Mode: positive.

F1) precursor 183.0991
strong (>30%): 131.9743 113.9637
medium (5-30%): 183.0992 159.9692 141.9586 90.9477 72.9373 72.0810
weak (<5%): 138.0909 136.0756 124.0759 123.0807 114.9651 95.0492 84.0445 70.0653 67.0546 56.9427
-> Ion formula probably C6H11N6O+. A better scan would help confirm this. Much of the strong signal is not assigned to this ion. tR 1.0 min.

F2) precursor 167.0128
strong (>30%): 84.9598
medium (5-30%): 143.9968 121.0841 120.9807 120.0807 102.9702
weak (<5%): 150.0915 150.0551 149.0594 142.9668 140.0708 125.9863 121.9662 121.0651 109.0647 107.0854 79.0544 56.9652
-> Likely calcium adduct ion: CaC5H7N2O2+. tR 0.7 min.

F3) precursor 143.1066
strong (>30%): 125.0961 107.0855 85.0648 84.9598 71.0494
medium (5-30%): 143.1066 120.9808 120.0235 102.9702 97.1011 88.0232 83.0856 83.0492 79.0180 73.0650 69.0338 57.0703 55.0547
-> C8H15O2+; most likely C8H14O2 as [M+H]+. No structure assigned. tR 0.9 min.
Fragment ions: 55.0547 C4H7+; 57.0703 C4H9+; 69.0338 C4H5O+; 71.0494 C4H7O+; 73.0650 C4H9O+; 83.0492 C5H7O+; 83.0856 C6H11+; 85.0648 C5H9O+; 97.1011 C7H13+; 107.0855 C8H11+; 125.0961 C8H13O+; 143.1066 C8H15O2+ precursor

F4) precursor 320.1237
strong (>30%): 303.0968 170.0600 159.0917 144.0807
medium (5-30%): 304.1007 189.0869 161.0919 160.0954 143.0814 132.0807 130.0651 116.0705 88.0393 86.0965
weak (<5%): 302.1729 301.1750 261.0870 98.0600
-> Tentatively Tryptophyl-Aspartate, NC(Cc1c[nH]c2ccccc12)C(=O)NC(CC(=O)O)C(=O)O or a related isomer (C15H17N3O5, [M+H]+). Likely class: Carboxylic acids and derivatives. tR 0.7 min.
Fragment ions: 86.0965 C5H12N+; 88.0393 C3H6NO2+; 98.0600 C5H8NO+; 116.0705 C5H10NO2+; 130.0651 C9H8N+; 132.0807 C9H10N+; 143.0814 C6H11N2O2+; 144.0807 C10H10N+; 159.0917 C10H11N2+; 161.0919 C6H13N2O3+; 170.0600 C11H8NO+; 189.0869 C7H13N2O4+; 261.0870 C13H13N2O4+; 303.0968 C15H15N2O5+
Candidates for C15H17N3O5 [M+H]+, with the chance of each: Tryptophyl-Aspartate, NC(Cc1c[nH]c2ccccc12)C(=O)NC(CC(=O)O)C(=O)O (70%); not listed (30%)

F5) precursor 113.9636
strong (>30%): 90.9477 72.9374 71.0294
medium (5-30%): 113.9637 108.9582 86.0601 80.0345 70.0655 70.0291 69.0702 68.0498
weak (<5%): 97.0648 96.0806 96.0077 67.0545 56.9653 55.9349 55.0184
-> Likely iron adduct ion: FeC2H4NO+. tR 0.7 min.

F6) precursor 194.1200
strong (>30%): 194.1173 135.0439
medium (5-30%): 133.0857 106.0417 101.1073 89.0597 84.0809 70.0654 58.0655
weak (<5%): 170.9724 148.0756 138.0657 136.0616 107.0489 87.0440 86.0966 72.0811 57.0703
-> C11H16NO2+; most likely C11H15NO2 as [M+H]+. No structure assigned. tR 0.9 min.
Fragment ions: 58.0655 C3H8N+; 70.0654 C4H8N+; 72.0811 C4H10N+; 84.0809 C5H10N+; 86.0966 C5H12N+; 87.0440 C4H7O2+; 106.0417 C7H6O+•; 107.0489 C7H7O+; 135.0439 C8H7O2+; 148.0756 C9H10NO+; 194.1173 C11H16NO2+ precursor
Candidates for C11H15NO2 [M+H]+, with the chance of each: Butyl 4-aminobenzoate, CCCCOC(=O)c1ccc(N)cc1 (20%); pentyl pyridine-4-carboxylate, CCCCCOC(=O)c1ccncc1 (4%); not listed (76%)

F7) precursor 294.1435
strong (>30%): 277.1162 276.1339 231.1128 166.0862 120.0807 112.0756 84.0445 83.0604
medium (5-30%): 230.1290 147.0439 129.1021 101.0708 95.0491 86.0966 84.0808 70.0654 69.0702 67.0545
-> Tentatively Gln-Phe, NC(=O)CCC(N)C(=O)NC(Cc1ccccc1)C(=O)O or a related isomer (C14H19N3O4, [M+H]+). tR 0.9 min.
Fragment ions: 67.0545 C5H7+; 69.0702 C5H9+; 70.0654 C4H8N+; 83.0604 C4H7N2+; 84.0445 C4H6NO+; 84.0808 C5H10N+; 86.0966 C5H12N+; 95.0491 C6H7O+; 101.0708 C4H9N2O+; 112.0756 C6H10NO+; 120.0807 C8H10N+; 129.1021 C6H13N2O+; 147.0439 C9H7O2+; 166.0862 C9H12NO2+; 230.1290 C13H16N3O+; 231.1128 C13H15N2O2+; 276.1339 C14H18N3O3+
Candidates for C14H19N3O4 [M+H]+, with the chance of each: Gln-Phe, NC(=O)CCC(N)C(=O)NC(Cc1ccccc1)C(=O)O (66%); not listed (34%)

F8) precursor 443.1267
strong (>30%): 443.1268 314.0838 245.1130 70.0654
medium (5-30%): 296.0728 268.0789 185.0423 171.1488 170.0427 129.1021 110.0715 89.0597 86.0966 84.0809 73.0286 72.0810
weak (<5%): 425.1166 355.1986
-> C16H24N2NaO11+; most likely C16H24N2O11 as [M+Na]+. No structure assigned. Another ion of the same compound would help confirm this. tR 0.8 min.
Fragment ions: 70.0654 C4H8N+; 72.0810 C4H10N+; 73.0286 C3H5O2+; 84.0809 C5H10N+; 86.0966 C5H12N+; 89.0597 C4H9O2+; 129.1021 C6H13N2O+; 170.0427 C5H9NNaO4+; 171.1488 C9H19N2O+; 185.0423 C6H10NaO5+; 245.1130 C10H17N2O5+; 268.0789 C10H15NNaO6+; 296.0728 C11H15NNaO7+; 314.0838 C11H17NNaO8+; 425.1166 C16H22N2NaO10+; 443.1268 C16H24N2NaO11+ precursor

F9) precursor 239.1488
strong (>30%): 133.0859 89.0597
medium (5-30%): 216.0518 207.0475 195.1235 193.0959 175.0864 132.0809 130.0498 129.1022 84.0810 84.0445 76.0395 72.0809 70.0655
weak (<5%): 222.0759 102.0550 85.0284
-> Tentatively pentaethylene glycol, OCCOCCOCCOCCOCCO or a related isomer (C10H22O6, [M+H]+). Likely class: Organooxygen compounds. tR 0.8 min.
Fragment ions: 89.0597 C4H9O2+; 133.0859 C6H13O3+; 195.1235 C8H19O5+
Candidates for C10H22O6 [M+H]+, with the chance of each: pentaethylene glycol, OCCOCCOCCOCCOCCO (43%); 4-[2-[2-(2-hydroxyethoxy)ethoxy]ethoxy]butane-1,3-diol, OCCOCCOCCOCC(O)CCO (4%); not listed (53%)

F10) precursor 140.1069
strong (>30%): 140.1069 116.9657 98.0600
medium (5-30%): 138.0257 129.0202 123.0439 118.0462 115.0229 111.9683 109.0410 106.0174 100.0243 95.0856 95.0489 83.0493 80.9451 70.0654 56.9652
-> The ion is C8H14NO+. tR 0.9 min.

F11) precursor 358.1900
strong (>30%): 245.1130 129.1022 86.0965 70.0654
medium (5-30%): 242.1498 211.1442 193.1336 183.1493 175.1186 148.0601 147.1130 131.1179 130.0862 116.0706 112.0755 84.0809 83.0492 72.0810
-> By mass alone: 147.1130 C6H15N2O2+, 131.1179 C6H15N2O+, 116.0706 C5H10NO2+, 86.0965 C5H12N+, 84.0809 C5H10N+, 83.0492 C5H7O+, 72.0810 C4H10N+, 70.0654 C4H8N+. tR 0.9 min.

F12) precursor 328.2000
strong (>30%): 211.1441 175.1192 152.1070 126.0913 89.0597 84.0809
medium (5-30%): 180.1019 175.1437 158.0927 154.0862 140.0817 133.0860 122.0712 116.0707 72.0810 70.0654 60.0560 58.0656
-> By mass alone: 152.1070 C9H14NO+, 140.0817 C6H10N3O+, 133.0860 C6H13O3+, 126.0913 C7H12NO+, 122.0712 C6H8N3+, 116.0707 C5H10NO2+, 89.0597 C4H9O2+, 84.0809 C5H10N+, 72.0810 C4H10N+, 70.0654 C4H8N+, 58.0656 C3H8N+. tR 0.8 min.

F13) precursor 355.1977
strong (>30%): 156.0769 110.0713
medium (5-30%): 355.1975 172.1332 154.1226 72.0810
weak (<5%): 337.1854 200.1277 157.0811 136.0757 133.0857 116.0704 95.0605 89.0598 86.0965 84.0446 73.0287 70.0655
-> Ion formula probably C16H27N4O5+. tR 0.8 min.
Fragment ions: 72.0810 C4H10N+; 86.0965 C5H12N+; 89.0598 C4H9O2+; 110.0713 C5H8N3+; 154.1226 C9H16NO+; 156.0769 C6H10N3O2+; 172.1332 C9H18NO2+; 355.1975 C16H27N4O5+ precursor

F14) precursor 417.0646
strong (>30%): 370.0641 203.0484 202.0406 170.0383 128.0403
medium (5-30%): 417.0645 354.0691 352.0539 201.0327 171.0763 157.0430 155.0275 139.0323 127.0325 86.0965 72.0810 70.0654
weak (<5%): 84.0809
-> By mass alone: 171.0763 C7H11N2O3+, 86.0965 C5H12N+, 72.0810 C4H10N+, 70.0654 C4H8N+. Ranked ion formulas (unconfirmed): C21H13N4O4S+, score 0.09. tR 0.8 min.

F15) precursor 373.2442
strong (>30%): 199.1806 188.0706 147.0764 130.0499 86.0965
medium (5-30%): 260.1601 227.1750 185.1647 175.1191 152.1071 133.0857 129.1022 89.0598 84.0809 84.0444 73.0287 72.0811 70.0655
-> Tentatively Ile-Ile-Gln, CCC(C)C(N)C(=O)NC(C(=O)NC(CCC(N)=O)C(=O)O)C(C)CC or a related isomer (C17H32N4O5, [M+H]+). tR 1.0 min.
Fragment ions: 70.0655 C4H8N+; 72.0811 C4H10N+; 73.0287 C3H5O2+; 84.0444 C4H6NO+; 84.0809 C5H10N+; 86.0965 C5H12N+; 129.1022 C6H13N2O+; 130.0499 C5H8NO3+; 147.0764 C5H11N2O3+; 152.1071 C9H14NO+; 175.1191 C6H15N4O2+; 185.1647 C10H21N2O+; 188.0706 C11H10NO2+; 199.1806 C11H23N2O+; 227.1750 C12H23N2O2+; 260.1601 C11H22N3O4+
Candidates for C17H32N4O5 [M+H]+, with the chance of each: Ile-Ile-Gln, CCC(C)C(N)C(=O)NC(C(=O)NC(CCC(N)=O)C(=O)O)C(C)CC (16%); Ile-Leu-Gln, CCC(C)C(N)C(=O)NC(CC(C)C)C(=O)NC(CCC(N)=O)C(=O)O (5%); Leu-Ile-Gln, CCC(C)C(NC(=O)C(N)CC(C)C)C(=O)NC(CCC(N)=O)C(=O)O (4%); Leu-Leu-Gln, CC(C)CC(N)C(=O)NC(CC(C)C)C(=O)NC(CCC(N)=O)C(=O)O (4%); not listed (71%)

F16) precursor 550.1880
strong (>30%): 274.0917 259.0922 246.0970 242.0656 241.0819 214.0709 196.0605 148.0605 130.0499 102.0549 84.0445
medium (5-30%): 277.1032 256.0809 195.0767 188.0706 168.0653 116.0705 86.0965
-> C21H32N3O14+; most likely C21H31N3O14 as [M+H]+. No structure assigned. tR 0.9 min.
Fragment ions: 84.0445 C4H6NO+; 86.0965 C5H12N+; 102.0549 C4H8NO2+; 116.0705 C5H10NO2+; 130.0499 C5H8NO3+; 148.0605 C5H10NO4+; 168.0653 C8H10NO3+; 188.0706 C11H10NO2+; 195.0767 C9H11N2O3+; 196.0605 C9H10NO4+; 214.0709 C9H12NO5+; 241.0819 C10H13N2O5+; 242.0656 C10H12NO6+; 246.0970 C10H16NO6+; 256.0809 C11H14NO6+; 259.0922 C10H15N2O6+; 274.0917 C11H16NO7+; 277.1032 C10H17N2O7+

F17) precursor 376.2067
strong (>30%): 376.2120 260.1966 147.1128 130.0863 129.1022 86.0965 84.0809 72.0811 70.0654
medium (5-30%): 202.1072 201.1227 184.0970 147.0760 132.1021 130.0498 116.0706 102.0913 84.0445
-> By mass alone: 147.1128 C6H15N2O2+, 147.0760 C5H11N2O3+, 132.1021 C6H14NO2+, 130.0863 C6H12NO2+, 130.0498 C5H8NO3+, 116.0706 C5H10NO2+, 86.0965 C5H12N+, 84.0809 C5H10N+, 84.0445 C4H6NO+, 72.0811 C4H10N+, 70.0654 C4H8N+. Ranked ion formulas (unconfirmed): C16H30N3O7+, score 0.20. tR 0.7 min.

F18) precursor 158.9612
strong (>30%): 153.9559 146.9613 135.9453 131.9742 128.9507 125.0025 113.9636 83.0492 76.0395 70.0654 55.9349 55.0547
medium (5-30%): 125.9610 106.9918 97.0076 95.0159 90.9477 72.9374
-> Reads as inorganic or metal-containing ion. tR 0.8 min.

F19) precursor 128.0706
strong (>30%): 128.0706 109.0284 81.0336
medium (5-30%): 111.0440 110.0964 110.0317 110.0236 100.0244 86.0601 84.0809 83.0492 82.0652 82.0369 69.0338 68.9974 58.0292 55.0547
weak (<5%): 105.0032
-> The ion is C6H10NO2+. tR 0.7 min.
Fragment ions: 55.0547 C4H7+; 58.0292 C2H4NO+; 68.9974 C3HO2+; 69.0338 C4H5O+; 81.0336 C5H5O+; 82.0652 C5H8N+; 83.0492 C5H7O+; 84.0809 C5H10N+; 86.0601 C4H8NO+; 111.0440 C6H7O2+; 128.0706 C6H10NO2+ precursor

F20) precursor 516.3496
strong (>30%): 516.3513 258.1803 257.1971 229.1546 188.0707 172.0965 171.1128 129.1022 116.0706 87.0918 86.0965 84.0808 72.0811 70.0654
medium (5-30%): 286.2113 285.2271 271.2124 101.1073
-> By mass alone: 116.0706 C5H10NO2+, 101.1073 C5H13N2+, 87.0918 C4H11N2+, 86.0965 C5H12N+, 84.0808 C5H10N+, 72.0811 C4H10N+, 70.0654 C4H8N+. tR 0.9 min.

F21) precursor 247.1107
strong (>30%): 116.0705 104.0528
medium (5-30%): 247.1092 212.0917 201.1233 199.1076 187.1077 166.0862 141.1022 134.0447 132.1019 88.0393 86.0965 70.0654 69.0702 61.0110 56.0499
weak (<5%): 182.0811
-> [M+H]+ of C10H18N2O3S; probably Methionylproline, CSCCC(N)C(=O)N1CCCC1C(=O)O or a near isomer. Likely class: Carboxylic acids and derivatives. tR 0.7 min.
Fragment ions: 56.0499 C3H6N+; 61.0110 C2H5S+; 69.0702 C5H9+; 70.0654 C4H8N+; 86.0965 C5H12N+; 88.0393 C3H6NO2+; 104.0528 C4H10NS+; 116.0705 C5H10NO2+; 132.1019 C6H14NO2+; 141.1022 C7H13N2O+; 166.0862 C9H12NO2+; 182.0811 C9H12NO3+; 187.1077 C8H15N2O3+; 199.1076 C9H15N2O3+; 201.1233 C9H17N2O3+; 247.1092 C10H19N2O3S+ precursor
Candidates for C10H18N2O3S [M+H]+, with the chance of each: Methionylproline, CSCCC(N)C(=O)N1CCCC1C(=O)O (74%); not listed (26%)

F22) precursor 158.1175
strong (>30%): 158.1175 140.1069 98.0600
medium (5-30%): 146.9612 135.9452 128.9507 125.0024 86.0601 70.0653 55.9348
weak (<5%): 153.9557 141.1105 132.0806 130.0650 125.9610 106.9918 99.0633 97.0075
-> C8H16NO2+; most likely C8H15NO2 as [M+H]+. No structure assigned. A better scan would help confirm this. tR 0.9 min.
Fragment ions: 70.0653 C4H8N+; 86.0601 C4H8NO+; 98.0600 C5H8NO+; 140.1069 C8H14NO+; 158.1175 C8H16NO2+ precursor

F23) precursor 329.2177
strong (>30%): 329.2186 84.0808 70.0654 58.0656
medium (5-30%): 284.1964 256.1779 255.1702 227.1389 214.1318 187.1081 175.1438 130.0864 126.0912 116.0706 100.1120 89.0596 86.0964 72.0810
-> Precursor loses CH3NO to 284.1964. By mass alone: 130.0864 C6H12NO2+, 116.0706 C5H10NO2+, 100.1120 C6H14N+, 89.0596 C4H9O2+, 86.0964 C5H12N+, 84.0808 C5H10N+, 72.0810 C4H10N+, 70.0654 C4H8N+, 58.0656 C3H8N+. Ranked ion formulas (unconfirmed): C15H29N4O4+, score 0.33. tR 0.7 min.

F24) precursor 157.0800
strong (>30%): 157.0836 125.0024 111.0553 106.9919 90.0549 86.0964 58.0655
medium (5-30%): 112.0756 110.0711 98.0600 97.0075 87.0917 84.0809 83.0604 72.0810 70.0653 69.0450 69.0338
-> By mass alone: 84.0809 C5H10N+, 83.0604 C4H7N2+, 72.0810 C4H10N+, 70.0653 C4H8N+, 69.0450 C3H5N2+, 58.0655 C3H8N+. tR 0.7 min.

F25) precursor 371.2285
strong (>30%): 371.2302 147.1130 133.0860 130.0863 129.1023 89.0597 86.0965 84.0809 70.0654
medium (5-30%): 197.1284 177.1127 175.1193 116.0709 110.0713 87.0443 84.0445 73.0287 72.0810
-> By mass alone: 147.1130 C6H15N2O2+, 133.0860 C6H13O3+, 130.0863 C6H12NO2+, 129.1023 C6H13N2O+, 116.0709 C5H10NO2+, 89.0597 C4H9O2+, 87.0443 C4H7O2+, 86.0965 C5H12N+, 84.0809 C5H10N+, 84.0445 C4H6NO+, 73.0287 C3H5O2+, 72.0810 C4H10N+, 70.0654 C4H8N+. Ranked ion formulas (unconfirmed): C17H31N4O5+, score 0.47. tR 0.8 min.

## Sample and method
Source given for the study: environmental samples
Mass spectrometer: Q Exactive
Preparation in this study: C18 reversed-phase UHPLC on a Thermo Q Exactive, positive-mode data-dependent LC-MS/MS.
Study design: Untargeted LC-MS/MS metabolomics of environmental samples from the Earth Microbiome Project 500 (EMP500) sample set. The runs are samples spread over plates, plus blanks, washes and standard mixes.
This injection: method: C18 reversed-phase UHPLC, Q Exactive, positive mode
Project: EMP 500 Metabolomics
